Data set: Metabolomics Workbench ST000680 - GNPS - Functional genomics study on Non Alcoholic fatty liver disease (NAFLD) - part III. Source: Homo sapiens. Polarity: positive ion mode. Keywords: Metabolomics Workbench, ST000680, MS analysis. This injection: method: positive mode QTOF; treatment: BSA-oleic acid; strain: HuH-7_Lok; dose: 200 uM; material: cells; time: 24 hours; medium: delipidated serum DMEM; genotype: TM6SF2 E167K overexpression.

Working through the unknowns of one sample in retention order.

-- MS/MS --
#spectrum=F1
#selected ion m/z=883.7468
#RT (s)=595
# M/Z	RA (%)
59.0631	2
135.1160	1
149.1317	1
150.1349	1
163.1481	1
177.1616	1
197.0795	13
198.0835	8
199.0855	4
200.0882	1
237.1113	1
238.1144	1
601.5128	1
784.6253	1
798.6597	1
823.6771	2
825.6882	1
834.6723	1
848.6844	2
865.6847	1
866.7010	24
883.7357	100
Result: Ion formula probably C55H99N2O6+. This ion alone may not settle the call.

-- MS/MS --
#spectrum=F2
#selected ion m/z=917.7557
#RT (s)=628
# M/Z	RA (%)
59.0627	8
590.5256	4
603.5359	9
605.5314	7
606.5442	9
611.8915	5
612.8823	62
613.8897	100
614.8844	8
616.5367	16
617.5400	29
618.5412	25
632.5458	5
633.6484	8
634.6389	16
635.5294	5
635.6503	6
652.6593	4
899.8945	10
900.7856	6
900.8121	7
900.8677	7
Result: The ion is C58H102NaO6+. This ion alone may not settle the call.

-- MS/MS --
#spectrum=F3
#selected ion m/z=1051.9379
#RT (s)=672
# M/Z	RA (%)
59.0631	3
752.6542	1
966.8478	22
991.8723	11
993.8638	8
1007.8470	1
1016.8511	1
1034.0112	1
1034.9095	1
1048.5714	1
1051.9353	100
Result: Ion formula probably C67H123N2O6+. This ion alone may not settle the call.

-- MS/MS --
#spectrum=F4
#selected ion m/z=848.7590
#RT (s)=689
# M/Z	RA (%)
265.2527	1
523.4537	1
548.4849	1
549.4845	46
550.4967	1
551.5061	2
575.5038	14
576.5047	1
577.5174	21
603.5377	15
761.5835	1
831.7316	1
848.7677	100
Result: Ion formula probably C53H100NO6+.

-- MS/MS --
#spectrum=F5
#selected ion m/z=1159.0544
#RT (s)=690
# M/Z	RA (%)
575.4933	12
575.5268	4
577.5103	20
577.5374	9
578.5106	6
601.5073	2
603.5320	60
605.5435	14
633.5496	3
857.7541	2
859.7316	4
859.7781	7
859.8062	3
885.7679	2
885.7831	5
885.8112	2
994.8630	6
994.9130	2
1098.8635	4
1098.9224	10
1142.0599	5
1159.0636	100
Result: Peaks explained: 859.8062 C56H107O5+, 859.7781 C55H103O6+. Ion formula probably C73H140NO8+.

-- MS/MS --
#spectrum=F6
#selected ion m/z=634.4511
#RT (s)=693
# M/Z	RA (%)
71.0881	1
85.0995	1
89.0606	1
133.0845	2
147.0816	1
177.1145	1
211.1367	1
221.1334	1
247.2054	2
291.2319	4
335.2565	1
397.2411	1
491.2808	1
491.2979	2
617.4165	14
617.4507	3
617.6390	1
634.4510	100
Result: The ion is C33H64NO10+.

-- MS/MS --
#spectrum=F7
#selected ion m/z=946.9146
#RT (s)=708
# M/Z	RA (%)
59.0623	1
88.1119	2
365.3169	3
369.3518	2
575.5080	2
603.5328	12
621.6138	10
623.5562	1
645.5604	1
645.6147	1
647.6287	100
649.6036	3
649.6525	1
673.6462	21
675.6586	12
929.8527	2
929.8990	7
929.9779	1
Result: The ion is C61H120NO5+. This ion alone may not settle the call.

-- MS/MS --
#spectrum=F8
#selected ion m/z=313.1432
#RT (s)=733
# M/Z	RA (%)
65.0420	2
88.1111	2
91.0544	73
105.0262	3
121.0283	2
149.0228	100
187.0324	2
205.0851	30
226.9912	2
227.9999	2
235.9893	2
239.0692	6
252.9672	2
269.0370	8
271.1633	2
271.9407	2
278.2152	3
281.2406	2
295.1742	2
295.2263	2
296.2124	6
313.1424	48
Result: Peaks explained: 205.0851 C12H13O3+, 149.0228 C8H5O3+, 91.0544 C7H7+. Likely Benzyl butyl phthalate, CCCCOC(=O)c1ccccc1C(=O)OCc1ccccc1 or a close isomer (C19H20O4, [M+H]+).
Possible structures for C19H20O4 [M+H]+ (probability): Benzyl butyl phthalate, CCCCOC(=O)c1ccccc1C(=O)OCc1ccccc1 (44%) | something else (56%)
